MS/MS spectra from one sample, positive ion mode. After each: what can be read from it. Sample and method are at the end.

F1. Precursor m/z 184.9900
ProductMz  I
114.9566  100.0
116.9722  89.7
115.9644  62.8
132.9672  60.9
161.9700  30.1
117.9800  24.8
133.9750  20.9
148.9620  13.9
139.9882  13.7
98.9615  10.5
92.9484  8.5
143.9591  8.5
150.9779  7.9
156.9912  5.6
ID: Likely inorganic or metal-containing ion. (p = 0.80). Elutes at 11.5 min.

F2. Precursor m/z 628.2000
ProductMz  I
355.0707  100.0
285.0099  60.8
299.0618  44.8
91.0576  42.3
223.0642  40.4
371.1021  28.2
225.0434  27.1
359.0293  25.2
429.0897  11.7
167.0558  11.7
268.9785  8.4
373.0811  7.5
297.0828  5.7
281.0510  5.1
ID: Likely siloxane background ion. (p = 0.95). Elutes at 11.5 min.

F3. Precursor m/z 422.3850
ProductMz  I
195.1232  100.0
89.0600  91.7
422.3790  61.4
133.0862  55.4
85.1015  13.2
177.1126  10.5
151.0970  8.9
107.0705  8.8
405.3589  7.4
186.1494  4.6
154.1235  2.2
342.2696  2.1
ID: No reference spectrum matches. Formula: undetermined. Low-mass fragments fit 151.0970 C6H15O4+, 133.0862 C6H13O3+, 107.0705 C4H11O3+, 89.0600 C4H9O2+, 85.1015 C6H13+. Elutes at 11.5 min.

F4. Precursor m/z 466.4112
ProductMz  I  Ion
89.0600  100.0
133.0863  77.1
239.1494  59.8  C10H23O6+
85.1015  10.4  C6H13+
177.1125  10.3
125.0965  9.7  C8H13O+
151.0971  5.9  C6H15O4+
195.1224  5.1  C8H19O5+
170.1186  4.5  C9H16NO2+
109.1014  4.5  C8H13+
449.3825  3.1
107.0856  2.8
413.3050  2.5
95.0856  2.4
ID: [M+NH4]+ of C25H52O6; a weak lead is CCCCCCCCCCCCCCCOCCOCCOCCOCCOCCO or something close to it. (p = 0.51). Elutes at 11.5 min.
Chance of each structure for C25H52O6 [M+NH4]+: CCCCCCCCCCCCCCCOCCOCCOCCOCCOCCO (0.51) | none of these (0.49)

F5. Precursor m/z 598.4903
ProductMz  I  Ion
89.0600  100.0
133.0862  59.0
177.1126  17.8
85.1015  15.5  C6H13+
581.4637  8.6  C31H65O9+
371.2295  6.3
83.0859  6.1  C6H11+
117.0912  5.5  C6H13O2+
97.1014  5.2  C7H13+
87.0444  4.7  C4H7O2+
299.2941  4.2  C19H39O2+
447.3487  3.8
343.3219  3.7
221.1380  3.5
ID: [M+NH4]+ of C31H64O9; a weak lead is CCCCCCCCCCCCCCCOCCOCCOCCOCCOCCOCCOCCOCCO or something close to it. Likely class: Organooxygen compounds. (p = 0.68). Elutes at 11.5 min.
Chance of each structure for C31H64O9 [M+NH4]+: CCCCCCCCCCCCCCCOCCOCCOCCOCCOCCOCCOCCOCCO (0.68) | none of these (0.32)

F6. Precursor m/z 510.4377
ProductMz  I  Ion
89.0599  100.0
133.0862  51.3
85.1015  16.8  C6H13+
177.1125  16.2
493.4109  15.5  C27H57O7+
283.1754  13.2  C12H27O7+
97.1014  6.0  C7H13+
299.2945  4.7
83.0858  3.9
117.0911  2.9
447.3474  2.8
111.1171  2.8
239.1494  2.6
195.1232  2.4
ID: [M+NH4]+ of C27H56O7; a weak lead is CCCCCCCCCCCCCCCOCCOCCOCCOCCOCCOCCO or something close to it. Likely class: Organooxygen compounds. (p = 0.51). Elutes at 11.6 min.
Chance of each structure for C27H56O7 [M+NH4]+: CCCCCCCCCCCCCCCOCCOCCOCCOCCOCCOCCO (0.51) | none of these (0.49)

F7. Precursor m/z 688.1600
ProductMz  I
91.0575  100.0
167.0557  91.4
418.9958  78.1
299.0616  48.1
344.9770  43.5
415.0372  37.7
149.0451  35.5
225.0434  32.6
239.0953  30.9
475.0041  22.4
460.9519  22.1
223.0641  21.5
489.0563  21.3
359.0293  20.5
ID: Likely siloxane background ion. (p = 0.95). Elutes at 11.6 min.

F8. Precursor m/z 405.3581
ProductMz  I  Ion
89.0599  100.0
133.0861  41.1
195.1230  21.7  C8H19O5+
85.1014  16.1  C6H13+
177.1130  6.7
151.0966  6.2  C6H15O4+
107.0704  5.8  C4H11O3+
97.1012  3.7
289.2163  3.4
83.0857  2.9
ID: [M+H]+ of C23H48O5; a weak lead is 2-[2-[2-(2-pentadecoxyethoxy)ethoxy]ethoxy]ethanol, CCCCCCCCCCCCCCCOCCOCCOCCOCCO or something close to it. Likely class: Organooxygen compounds. (p = 0.70). Elutes at 11.6 min.
Chance of each structure for C23H48O5 [M+H]+: 2-[2-[2-(2-pentadecoxyethoxy)ethoxy]ethoxy]ethanol, CCCCCCCCCCCCCCCOCCOCCOCCOCCO (0.70) | none of these (0.30)

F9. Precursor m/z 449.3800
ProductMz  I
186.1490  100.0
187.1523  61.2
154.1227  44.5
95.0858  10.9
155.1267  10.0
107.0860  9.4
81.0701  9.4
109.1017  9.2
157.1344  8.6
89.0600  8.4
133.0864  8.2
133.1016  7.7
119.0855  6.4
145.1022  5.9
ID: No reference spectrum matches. Formula: undetermined. Low-mass fragments fit 154.1227 C9H16NO+, 133.1016 C10H13+, 133.0864 C6H13O3+, 119.0855 C9H11+, 109.1017 C8H13+, 107.0860 C8H11+, 95.0858 C7H11+, 89.0600 C4H9O2+, 81.0701 C6H9+. Elutes at 11.6 min.

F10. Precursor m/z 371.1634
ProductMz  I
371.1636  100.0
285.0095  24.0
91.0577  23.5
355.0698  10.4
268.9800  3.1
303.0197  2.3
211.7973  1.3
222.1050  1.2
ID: Likely siloxane background ion. (p = 0.95). Elutes at 11.6 min.

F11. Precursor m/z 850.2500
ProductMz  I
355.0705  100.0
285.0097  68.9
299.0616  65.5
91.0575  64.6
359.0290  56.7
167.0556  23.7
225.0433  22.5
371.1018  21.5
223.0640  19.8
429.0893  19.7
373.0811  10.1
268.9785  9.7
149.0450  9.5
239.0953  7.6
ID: Likely siloxane background ion. (p = 0.95). Elutes at 11.6 min.

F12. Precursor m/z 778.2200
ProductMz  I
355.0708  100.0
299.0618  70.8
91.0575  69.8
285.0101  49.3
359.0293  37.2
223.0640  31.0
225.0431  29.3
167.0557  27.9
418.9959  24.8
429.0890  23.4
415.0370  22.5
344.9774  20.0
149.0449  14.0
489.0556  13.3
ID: Likely siloxane background ion. (p = 0.95). Elutes at 11.6 min.

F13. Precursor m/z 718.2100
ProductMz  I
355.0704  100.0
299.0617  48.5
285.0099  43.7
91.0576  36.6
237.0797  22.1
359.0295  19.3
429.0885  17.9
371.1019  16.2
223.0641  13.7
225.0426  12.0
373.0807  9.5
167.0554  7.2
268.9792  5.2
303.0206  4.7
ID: Likely siloxane background ion. (p = 0.95). Elutes at 11.7 min.

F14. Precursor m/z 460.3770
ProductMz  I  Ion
460.3783  100.0  precursor
363.3110  20.2
89.0598  20.0
133.0861  7.7
195.1230  7.5
85.1014  2.7  C6H13+
177.1126  2.5
428.3495  2.2  C26H47NNaO2+
257.2486  0.8  C16H33O2+
107.0707  0.7
97.1014  0.7
113.1320  0.6
151.0968  0.6
ID: Likely formula C27H51NO3 ([M+Na]+, ion C27H51NNaO3+). Another ion of the same compound would help confirm this. (p = 0.75). Elutes at 11.7 min.

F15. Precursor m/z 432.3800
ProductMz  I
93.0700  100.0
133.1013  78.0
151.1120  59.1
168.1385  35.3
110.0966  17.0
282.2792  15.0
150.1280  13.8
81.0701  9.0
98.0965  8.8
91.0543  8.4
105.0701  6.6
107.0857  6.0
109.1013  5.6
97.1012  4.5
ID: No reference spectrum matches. Candidate ion formulas, none certain: C23H50N3O4+ (94% of fragment height). Under C23H50N3O4+: main product ions: 282.2792 C18H36NO+, 168.1385 C10H18NO+, 151.1120 C10H15O+, 150.1280 C10H16N+, 133.1013 C10H13+, 110.0966 C7H12N+, 109.1013 C8H13+, 107.0857 C8H11+, 105.0701 C8H9+, 98.0965 C6H12N+, 97.1012 C7H13+, 93.0700 C7H9+, 91.0543 C7H7+, 81.0701 C6H9+. Elutes at 11.7 min.

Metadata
Source given for the study: environmental samples
Acquired on: Q Exactive
Extract: solid-phase extraction (PPL)
Material: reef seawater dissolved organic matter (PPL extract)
Setting: coral reef, Moorea
Study: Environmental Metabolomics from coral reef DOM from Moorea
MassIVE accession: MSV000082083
